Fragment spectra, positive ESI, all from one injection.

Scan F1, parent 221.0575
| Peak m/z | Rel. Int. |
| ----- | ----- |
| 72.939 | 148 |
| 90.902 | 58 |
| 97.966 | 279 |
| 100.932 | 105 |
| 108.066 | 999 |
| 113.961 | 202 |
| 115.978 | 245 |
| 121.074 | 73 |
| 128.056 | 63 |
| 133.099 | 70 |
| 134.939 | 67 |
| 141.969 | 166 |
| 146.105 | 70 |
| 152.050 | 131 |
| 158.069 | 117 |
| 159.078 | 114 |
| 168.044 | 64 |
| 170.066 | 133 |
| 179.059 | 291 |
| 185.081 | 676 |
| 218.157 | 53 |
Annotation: Best ion formula, uncertain: C10H10ClN4+. A better scan would help confirm this. Much of the strong signal is not assigned to this ion. It comes off at 1.0 min.

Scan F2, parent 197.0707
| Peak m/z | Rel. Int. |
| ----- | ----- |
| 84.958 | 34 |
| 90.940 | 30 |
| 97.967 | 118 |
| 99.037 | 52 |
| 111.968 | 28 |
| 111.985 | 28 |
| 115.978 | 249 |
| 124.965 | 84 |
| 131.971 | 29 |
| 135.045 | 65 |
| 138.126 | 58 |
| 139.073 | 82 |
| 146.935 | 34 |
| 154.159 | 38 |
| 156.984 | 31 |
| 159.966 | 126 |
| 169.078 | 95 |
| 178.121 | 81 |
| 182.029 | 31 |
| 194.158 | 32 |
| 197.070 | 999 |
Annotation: No confident match or formula. It comes off at 2.0 min.

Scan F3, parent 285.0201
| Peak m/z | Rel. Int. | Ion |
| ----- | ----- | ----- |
| 95.086 | 143 |  |
| 108.045 | 227 | C6H6NO+ |
| 111.117 | 44 |  |
| 121.104 | 46 |  |
| 130.013 | 82 |  |
| 135.115 | 65 |  |
| 139.110 | 44 |  |
| 149.096 | 42 |  |
| 153.136 | 55 |  |
| 156.010 | 999 | C6H6NO2S+ |
| 157.018 | 63 |  |
| 163.147 | 53 |  |
| 190.158 | 40 |  |
| 194.016 | 49 |  |
| 199.085 | 41 |  |
| 204.997 | 41 |  |
| 208.170 | 86 |  |
| 209.190 | 67 |  |
| 213.184 | 42 |  |
| 222.226 | 40 |  |
| 236.130 | 44 |  |
| 245.227 | 131 |  |
| 249.187 | 42 |  |
| 265.244 | 42 |  |
| 283.258 | 58 |  |
| 285.019 | 87 | precursor |
Annotation: [M+H]+ of C10H9ClN4O2S; best candidate, uncertain: Sulfaclozine, Nc1ccc(S(=O)(=O)Nc2cncc(Cl)n2)cc1. Likely class: Benzene and substituted derivatives. It comes off at 3.2 min.
Ranked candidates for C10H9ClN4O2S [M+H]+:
  Sulfaclozine, Nc1ccc(S(=O)(=O)Nc2cncc(Cl)n2)cc1: 56%
  Sulfachloropyridazine, Nc1ccc(S(=O)(=O)Nc2ccc(Cl)nn2)cc1: 36%
  sulfachlorpyrazine, Nc1ccc(S(=O)(=O)Nc2cnc(Cl)cn2)cc1: 3%
  not listed: 5%

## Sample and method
Acquired on: impact
Run type: standard
Dataset: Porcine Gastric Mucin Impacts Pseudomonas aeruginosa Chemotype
